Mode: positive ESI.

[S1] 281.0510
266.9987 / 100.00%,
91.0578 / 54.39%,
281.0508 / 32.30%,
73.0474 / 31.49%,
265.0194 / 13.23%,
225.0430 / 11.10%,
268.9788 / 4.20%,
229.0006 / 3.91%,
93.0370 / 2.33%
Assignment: Likely siloxane background ion. Confidence 0.95. Eluted at 0.6 min.

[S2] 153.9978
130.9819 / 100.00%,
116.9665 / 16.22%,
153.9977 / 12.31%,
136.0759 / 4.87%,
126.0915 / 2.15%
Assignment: Likely inorganic or metal-containing ion. Confidence 0.80. Eluted at 0.6 min.

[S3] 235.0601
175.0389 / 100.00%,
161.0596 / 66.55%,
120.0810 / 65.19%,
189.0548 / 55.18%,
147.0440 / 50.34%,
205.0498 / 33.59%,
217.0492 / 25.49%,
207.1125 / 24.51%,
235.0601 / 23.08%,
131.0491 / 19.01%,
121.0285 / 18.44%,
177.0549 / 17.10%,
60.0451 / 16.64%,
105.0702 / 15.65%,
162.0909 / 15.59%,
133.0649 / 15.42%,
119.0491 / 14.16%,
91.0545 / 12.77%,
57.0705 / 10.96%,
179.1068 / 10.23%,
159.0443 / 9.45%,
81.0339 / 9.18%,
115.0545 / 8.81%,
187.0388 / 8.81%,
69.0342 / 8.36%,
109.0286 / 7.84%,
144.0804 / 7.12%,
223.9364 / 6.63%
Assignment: Losses from the precursor: CH2O to 205.0498, CH2O2 to 189.0548, C2H4O2 to 175.0389, C2H2O3 to 161.0596. Small ions: 131.0491 C9H7O+, 119.0491 C8H7O+, 115.0545 C9H7+, 109.0286 C6H5O2+, 105.0702 C8H9+, 91.0545 C7H7+, 81.0339 C5H5O+, 69.0342 C4H5O+, 57.0705 C4H9+. Eluted at 0.7 min.

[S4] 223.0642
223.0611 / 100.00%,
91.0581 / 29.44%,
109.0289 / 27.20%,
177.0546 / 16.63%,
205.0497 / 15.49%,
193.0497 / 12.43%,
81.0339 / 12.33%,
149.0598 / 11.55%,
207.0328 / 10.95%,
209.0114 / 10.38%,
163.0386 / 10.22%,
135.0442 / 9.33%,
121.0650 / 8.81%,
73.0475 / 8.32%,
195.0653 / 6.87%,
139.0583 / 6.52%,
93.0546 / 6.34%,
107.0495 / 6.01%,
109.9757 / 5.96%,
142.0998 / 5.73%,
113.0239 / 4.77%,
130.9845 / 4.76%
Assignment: Small ions: 121.0650 C8H9O+, 107.0495 C7H7O+, 93.0546 C3H9O3+, 81.0339 C5H5O+. Eluted at 0.5 min.

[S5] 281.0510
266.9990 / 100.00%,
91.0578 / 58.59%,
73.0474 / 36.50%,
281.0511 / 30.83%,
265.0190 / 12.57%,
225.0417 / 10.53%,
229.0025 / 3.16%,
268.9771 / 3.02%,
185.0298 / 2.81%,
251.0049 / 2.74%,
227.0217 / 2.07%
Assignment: Likely siloxane background ion. Confidence 0.95. Eluted at 0.5 min.

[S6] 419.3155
71.0861 / 100.00% C5H11+,
149.0234 / 74.51% C8H5O3+,
57.0705 / 46.24% C4H9+,
85.1018 / 43.24% C6H13+,
224.8577 / 11.86%,
129.9325 / 5.19%,
305.6789 / 4.58%,
219.0796 / 4.23%,
322.8347 / 4.14%,
130.8819 / 4.05%,
131.9654 / 4.00%
Assignment: Ion C26H43O4+, likely [M+H]+ of C26H42O4; structure open. Confidence 0.96. Eluted at 0.7 min.
Ranked candidates for C26H42O4 [M+H]+: Diisononyl phthalate, CC(C)CCCCCCOC(=O)c1ccccc1C(=O)OCCCCCCC(C)C 0.30; Bis(3,5,5-trimethylhexyl) phthalate, CC(CCOC(=O)c1ccccc1C(=O)OCCC(C)CC(C)(C)C)CC(C)(C)C 0.05; bis(2,4-dimethylheptyl) benzene-1,2-dicarboxylate, CCCC(C)CC(C)COC(=O)c1ccccc1C(=O)OCC(C)CC(C)CCC 0.03; none of these 0.62

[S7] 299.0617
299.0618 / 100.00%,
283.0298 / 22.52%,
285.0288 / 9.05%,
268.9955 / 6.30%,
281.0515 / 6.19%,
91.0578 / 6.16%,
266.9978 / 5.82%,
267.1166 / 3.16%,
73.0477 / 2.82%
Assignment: Likely metal adduct ion. Confidence 0.52. Eluted at 0.7 min.

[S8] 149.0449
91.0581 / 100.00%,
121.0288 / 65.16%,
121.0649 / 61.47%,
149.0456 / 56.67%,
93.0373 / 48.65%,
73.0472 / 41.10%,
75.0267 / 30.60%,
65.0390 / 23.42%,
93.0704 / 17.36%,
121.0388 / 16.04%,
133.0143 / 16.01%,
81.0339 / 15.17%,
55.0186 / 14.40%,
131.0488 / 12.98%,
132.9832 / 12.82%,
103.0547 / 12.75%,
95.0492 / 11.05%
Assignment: Small ions: 95.0492 C6H7O+, 81.0339 C5H5O+. Eluted at 0.6 min.

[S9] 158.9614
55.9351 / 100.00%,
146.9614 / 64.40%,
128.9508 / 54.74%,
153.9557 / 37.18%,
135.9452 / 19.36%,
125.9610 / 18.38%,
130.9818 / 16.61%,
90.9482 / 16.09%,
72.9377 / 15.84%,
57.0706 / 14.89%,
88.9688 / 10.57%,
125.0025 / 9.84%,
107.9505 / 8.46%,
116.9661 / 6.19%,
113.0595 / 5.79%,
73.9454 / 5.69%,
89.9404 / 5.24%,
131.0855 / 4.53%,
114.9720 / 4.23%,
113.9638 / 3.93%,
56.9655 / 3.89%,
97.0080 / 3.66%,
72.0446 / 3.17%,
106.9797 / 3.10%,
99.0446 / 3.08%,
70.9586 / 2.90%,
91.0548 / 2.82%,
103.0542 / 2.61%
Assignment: Likely inorganic or metal-containing ion. Confidence 0.80. Eluted at 0.7 min.

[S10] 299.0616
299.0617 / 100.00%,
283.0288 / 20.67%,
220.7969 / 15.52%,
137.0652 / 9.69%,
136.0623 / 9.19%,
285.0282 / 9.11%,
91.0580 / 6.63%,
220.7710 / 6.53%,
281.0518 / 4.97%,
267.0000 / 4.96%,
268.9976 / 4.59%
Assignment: Losses from the precursor: H2O to 281.0518. Small ions: 136.0623 C5H6N5+. Eluted at 0.6 min.

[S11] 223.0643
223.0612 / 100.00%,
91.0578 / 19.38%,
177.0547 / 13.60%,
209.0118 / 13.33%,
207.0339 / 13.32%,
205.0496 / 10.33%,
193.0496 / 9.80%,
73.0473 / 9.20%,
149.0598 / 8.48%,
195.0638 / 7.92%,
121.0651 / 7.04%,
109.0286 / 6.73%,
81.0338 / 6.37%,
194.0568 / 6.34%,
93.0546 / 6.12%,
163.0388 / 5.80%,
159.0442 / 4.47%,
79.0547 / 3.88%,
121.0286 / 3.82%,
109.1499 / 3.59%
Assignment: Small ions: 121.0651 C8H9O+, 93.0546 C3H9O3+, 81.0338 C5H5O+, 79.0547 C6H7+. Eluted at 0.7 min.

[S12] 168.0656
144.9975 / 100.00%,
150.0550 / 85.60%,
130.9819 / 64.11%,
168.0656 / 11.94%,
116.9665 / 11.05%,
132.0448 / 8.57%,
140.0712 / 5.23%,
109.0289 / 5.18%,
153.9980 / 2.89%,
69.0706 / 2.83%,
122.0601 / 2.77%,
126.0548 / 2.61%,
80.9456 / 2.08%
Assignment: Ion C8H10NO3+, likely [M+H]+ of C8H9NO3; structure open. Some main peaks are unassigned, so the spectrum may be mixed. Eluted at 0.6 min.

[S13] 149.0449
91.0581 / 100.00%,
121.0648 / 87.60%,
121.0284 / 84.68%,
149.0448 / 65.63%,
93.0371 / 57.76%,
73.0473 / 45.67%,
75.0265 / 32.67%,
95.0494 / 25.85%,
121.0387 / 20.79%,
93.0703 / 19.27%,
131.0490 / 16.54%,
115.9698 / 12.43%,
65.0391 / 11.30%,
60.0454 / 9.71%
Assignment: Small ions: 95.0494 C6H7O+. Eluted at 0.7 min.

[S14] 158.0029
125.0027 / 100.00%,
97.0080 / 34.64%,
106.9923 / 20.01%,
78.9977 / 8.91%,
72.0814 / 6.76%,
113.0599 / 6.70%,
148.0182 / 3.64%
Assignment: Not annotated. Eluted at 0.7 min.

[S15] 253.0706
161.0598 / 100.00% C10H9O2+ loss of C2H4O4,
189.0544 / 85.11% C11H9O3+ loss of CH2O2 + H2O,
235.0601 / 81.49% C12H11O5+ loss of H2O,
149.0595 / 62.30% C9H9O2+,
171.0443 / 57.37% C11H7O2+ loss of CH6O4,
205.0491 / 51.03% C11H9O4+ loss of CH4O2,
207.0649 / 49.83% C11H11O4+ loss of CH2O2,
253.0704 / 47.85% C12H13O6+ (precursor),
177.0545 / 42.77% C10H9O3+ loss of C2H4O3,
193.0494 / 39.87% C10H9O4+ loss of C2H4O2,
217.0498 / 36.99% C12H9O4+ loss of 2 H2O,
127.0392 / 33.15% C6H7O3+,
159.0437 / 30.81% C10H7O2+ loss of C2H6O4,
175.0388 / 29.54% C10H7O3+ loss of C2H6O3,
221.8862 / 28.74%,
191.0346 / 27.51% C10H7O4+ loss of C2H6O2,
163.0391 / 26.17% C9H7O3+ loss of C3H6O3,
109.0286 / 25.44% C6H5O2+,
131.0493 / 25.12% C9H7O+,
143.0494 / 24.90% C10H7O+,
165.0549 / 22.07% C9H9O3+ loss of C3H4O3,
133.0648 / 20.76% C9H9O+,
81.0341 / 20.73% C5H5O+,
147.0445 / 18.47% C9H7O2+,
179.0701 / 15.39% C10H11O3+ loss of C2H2O3,
179.0338 / 13.24% C9H7O4+ loss of C3H6O2,
97.0289 / 11.19% C5H5O2+,
137.0599 / 10.63% C8H9O2+
Assignment: Ion C12H13O6+, likely [M+H]+ of C12H12O6; structure open. Confidence 0.86. Eluted at 0.7 min.

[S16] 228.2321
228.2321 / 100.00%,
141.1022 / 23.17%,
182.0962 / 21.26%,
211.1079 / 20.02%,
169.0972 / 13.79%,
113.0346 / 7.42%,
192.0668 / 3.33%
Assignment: Ion formula probably C14H30NO+. This scan alone may not settle the call. Eluted at 0.6 min.

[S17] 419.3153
71.0862 / 100.00% C5H11+,
149.0234 / 86.13% C8H5O3+,
85.1017 / 52.88% C6H13+,
57.0705 / 44.51% C4H9+,
303.3448 / 4.99%,
161.8331 / 4.41%
Assignment: Ion C26H43O4+, likely [M+H]+ of C26H42O4; structure open. Likely class: Benzene and substituted derivatives. Confidence 0.98. Eluted at 0.6 min.
Ranked candidates for C26H42O4 [M+H]+: Diisononyl phthalate, CC(C)CCCCCCOC(=O)c1ccccc1C(=O)OCCCCCCC(C)C 0.30; Bis(3,5,5-trimethylhexyl) phthalate, CC(CCOC(=O)c1ccccc1C(=O)OCCC(C)CC(C)(C)C)CC(C)(C)C 0.05; bis(2,4-dimethylheptyl) benzene-1,2-dicarboxylate, CCCC(C)CC(C)COC(=O)c1ccccc1C(=O)OCC(C)CC(C)CCC 0.03; none of these 0.62

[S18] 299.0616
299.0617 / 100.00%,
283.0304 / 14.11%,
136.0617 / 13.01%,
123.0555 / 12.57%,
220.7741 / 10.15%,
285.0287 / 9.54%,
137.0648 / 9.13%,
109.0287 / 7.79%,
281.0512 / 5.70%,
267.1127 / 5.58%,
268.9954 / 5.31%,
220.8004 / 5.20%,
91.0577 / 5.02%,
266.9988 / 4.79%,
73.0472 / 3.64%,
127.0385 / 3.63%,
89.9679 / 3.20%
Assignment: Losses from the precursor: H2O to 281.0512. Small ions: 136.0617 C5H6N5+. Eluted at 0.5 min.

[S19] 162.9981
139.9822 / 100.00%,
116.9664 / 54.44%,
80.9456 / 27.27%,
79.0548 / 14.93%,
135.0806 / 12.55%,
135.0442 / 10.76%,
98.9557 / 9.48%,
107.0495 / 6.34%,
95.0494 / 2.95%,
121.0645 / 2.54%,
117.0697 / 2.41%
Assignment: Likely inorganic or metal-containing ion. Confidence 0.80. Eluted at 0.7 min.

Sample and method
The study covers: Botrytis cinerea, Bacillus subtilis
Instrument: Q Exactive HF
Preparation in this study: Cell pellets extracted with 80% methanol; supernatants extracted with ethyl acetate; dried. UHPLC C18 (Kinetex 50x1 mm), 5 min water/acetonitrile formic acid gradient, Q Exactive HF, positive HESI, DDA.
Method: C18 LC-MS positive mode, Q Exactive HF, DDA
Title: Botrytis-Bacillus - Interaction
Keywords: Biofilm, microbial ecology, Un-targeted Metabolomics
